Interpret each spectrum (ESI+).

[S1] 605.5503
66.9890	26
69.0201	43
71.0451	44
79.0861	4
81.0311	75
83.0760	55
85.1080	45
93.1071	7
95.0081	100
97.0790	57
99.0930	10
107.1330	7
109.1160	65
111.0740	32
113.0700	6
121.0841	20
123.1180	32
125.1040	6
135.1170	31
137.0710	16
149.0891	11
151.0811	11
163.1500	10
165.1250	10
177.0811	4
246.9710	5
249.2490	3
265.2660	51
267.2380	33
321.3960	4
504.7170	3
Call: Best ion formula, uncertain: C39H73O4+. Retention time: 1577 s.

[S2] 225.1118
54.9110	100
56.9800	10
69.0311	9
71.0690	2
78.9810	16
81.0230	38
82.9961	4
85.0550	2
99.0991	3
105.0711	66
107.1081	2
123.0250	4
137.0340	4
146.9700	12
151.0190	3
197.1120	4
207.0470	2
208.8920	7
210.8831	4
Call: The ion is C12H17O4+. A better scan would help confirm this. Retention time: 1577 s.

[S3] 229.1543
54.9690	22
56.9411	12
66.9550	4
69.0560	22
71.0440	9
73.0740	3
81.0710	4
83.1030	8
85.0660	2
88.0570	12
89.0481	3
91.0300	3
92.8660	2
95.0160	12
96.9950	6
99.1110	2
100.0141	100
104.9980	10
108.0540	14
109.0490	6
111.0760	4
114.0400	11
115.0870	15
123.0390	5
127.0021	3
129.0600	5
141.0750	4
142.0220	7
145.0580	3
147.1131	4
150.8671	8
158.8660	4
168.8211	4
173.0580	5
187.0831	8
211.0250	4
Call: Best ion formula, uncertain: C11H21N2O3+. A better scan would help confirm this. Retention time: 1578 s.

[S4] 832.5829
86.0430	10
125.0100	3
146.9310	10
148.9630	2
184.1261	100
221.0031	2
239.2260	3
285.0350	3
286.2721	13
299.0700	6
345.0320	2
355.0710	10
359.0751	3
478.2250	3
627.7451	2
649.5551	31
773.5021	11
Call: The ion is C46H84NNaO8P+. A better scan would help confirm this. Retention time: 1578 s.

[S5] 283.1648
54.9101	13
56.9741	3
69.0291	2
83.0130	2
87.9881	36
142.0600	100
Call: Best ion formula, uncertain: C14H23N2O4+. A better scan would help confirm this. Some main peaks are unassigned, so the spectrum may be mixed. Retention time: 1578 s.

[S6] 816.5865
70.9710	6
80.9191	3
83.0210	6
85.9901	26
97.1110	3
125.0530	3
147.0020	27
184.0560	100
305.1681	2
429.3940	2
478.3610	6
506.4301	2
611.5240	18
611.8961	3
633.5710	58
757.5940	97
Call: Best ion formula, uncertain: C46H84NNaO7P+. A better scan would help confirm this. Retention time: 1578 s.

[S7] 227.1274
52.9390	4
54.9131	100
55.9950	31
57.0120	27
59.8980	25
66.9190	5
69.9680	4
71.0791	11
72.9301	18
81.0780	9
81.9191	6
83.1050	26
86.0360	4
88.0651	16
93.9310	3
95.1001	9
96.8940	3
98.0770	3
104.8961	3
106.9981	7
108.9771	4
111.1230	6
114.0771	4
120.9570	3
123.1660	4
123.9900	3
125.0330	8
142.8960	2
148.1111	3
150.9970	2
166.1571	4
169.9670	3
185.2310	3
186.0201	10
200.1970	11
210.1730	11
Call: Best ion formula, uncertain: C12H19O4+. A better scan would help confirm this. Some main peaks are unassigned, so the spectrum may be mixed. Retention time: 1578 s.

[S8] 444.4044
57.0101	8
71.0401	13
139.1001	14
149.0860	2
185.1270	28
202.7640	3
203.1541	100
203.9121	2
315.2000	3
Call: The ion is C26H54NO4+. A better scan would help confirm this. Some main peaks are unassigned, so the spectrum may be mixed. Retention time: 1579 s.

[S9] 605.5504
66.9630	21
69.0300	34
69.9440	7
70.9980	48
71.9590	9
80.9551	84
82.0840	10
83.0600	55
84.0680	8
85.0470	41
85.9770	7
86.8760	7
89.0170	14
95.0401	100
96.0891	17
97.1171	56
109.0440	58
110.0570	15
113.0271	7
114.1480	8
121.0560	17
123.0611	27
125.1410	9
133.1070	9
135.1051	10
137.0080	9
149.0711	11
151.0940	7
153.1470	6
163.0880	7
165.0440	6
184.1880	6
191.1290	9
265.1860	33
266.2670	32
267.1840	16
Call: Best ion formula, uncertain: C39H73O4+. A better scan would help confirm this. Some main peaks are unassigned, so the spectrum may be mixed. Retention time: 1579 s.

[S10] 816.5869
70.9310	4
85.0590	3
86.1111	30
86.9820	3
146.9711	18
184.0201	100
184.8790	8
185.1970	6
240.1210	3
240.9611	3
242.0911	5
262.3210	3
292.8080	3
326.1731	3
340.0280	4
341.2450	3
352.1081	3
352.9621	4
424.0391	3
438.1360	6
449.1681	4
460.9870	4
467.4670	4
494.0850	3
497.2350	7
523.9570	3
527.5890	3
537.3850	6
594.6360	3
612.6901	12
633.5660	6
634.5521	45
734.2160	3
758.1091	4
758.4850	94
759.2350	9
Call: Best ion formula, uncertain: C46H84NNaO7P+. A better scan would help confirm this. Retention time: 1579 s.

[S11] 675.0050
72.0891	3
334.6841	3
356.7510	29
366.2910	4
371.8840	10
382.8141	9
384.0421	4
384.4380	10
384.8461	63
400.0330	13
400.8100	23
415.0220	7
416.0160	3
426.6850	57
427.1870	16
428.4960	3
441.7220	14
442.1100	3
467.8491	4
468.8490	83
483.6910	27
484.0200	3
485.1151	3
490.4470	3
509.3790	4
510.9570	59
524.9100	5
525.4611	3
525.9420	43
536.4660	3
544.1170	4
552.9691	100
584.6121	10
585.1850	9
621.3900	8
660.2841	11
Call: Reads as inorganic or metal-containing ion. Retention time: 1579 s.

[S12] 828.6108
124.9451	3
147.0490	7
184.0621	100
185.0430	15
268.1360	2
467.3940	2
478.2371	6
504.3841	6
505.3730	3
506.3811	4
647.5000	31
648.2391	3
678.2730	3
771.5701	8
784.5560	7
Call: Best ion formula, uncertain: C46H87NO9P+. This ion alone may not settle the call. Retention time: 1579 s.

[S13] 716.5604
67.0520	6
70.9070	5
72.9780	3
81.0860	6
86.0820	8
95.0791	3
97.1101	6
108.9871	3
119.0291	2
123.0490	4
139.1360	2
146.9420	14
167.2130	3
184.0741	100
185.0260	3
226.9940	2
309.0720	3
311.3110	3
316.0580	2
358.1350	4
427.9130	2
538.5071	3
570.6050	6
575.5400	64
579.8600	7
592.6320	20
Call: Best ion formula, uncertain: C40H79NO7P+. Retention time: 1580 s.

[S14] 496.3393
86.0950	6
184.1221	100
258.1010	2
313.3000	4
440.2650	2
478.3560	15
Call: Best ion formula, uncertain: C24H51NO7P+. A better scan would help confirm this. Some main peaks are unassigned, so the spectrum may be mixed. Retention time: 1582 s.

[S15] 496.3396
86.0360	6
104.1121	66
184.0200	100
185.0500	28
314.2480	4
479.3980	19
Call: The ion is C24H51NO7P+. A better scan would help confirm this. Some main peaks are unassigned, so the spectrum may be mixed. Retention time: 1585 s.

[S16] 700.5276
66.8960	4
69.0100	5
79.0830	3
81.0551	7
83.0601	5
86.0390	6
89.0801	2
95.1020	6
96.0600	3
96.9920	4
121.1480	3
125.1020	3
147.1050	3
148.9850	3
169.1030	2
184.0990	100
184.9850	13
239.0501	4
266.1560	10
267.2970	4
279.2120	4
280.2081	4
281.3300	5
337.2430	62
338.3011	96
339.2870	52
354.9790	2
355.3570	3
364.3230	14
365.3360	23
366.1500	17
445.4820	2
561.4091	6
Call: The ion is C39H75NO7P+. A better scan would help confirm this. Some main peaks are unassigned, so the spectrum may be mixed. Retention time: 1587 s.

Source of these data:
Species: Homo sapiens
Instrument: Orbitrap Eclipse
Method: MS/MS in quadrupole linear ion trap
Material: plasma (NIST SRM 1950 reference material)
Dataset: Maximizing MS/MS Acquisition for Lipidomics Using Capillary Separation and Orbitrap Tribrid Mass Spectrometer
